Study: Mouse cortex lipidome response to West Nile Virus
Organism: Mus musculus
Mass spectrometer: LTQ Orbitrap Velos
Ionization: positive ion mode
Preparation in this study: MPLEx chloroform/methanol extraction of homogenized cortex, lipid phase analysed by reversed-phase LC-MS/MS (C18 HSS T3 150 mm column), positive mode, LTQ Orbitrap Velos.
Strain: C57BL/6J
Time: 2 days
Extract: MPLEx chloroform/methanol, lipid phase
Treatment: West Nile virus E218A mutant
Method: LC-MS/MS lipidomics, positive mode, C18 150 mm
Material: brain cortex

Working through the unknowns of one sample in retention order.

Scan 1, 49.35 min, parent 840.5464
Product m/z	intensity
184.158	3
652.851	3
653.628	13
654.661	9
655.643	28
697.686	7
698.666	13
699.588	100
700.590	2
A weak lead: PE 44:10, C49H78NO8P, [M+H]+. This scan alone may not settle the call.

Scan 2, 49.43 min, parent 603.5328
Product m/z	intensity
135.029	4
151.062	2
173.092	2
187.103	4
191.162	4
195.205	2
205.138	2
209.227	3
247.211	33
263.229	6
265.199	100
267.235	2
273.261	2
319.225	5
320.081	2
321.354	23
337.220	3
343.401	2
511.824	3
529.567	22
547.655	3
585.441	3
Ion formula probably C39H71O4+.

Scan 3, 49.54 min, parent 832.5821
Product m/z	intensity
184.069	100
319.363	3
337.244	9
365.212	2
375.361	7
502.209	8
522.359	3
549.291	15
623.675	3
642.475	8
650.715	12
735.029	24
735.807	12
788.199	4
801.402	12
Composition C48H83NO8P+; not identified further.
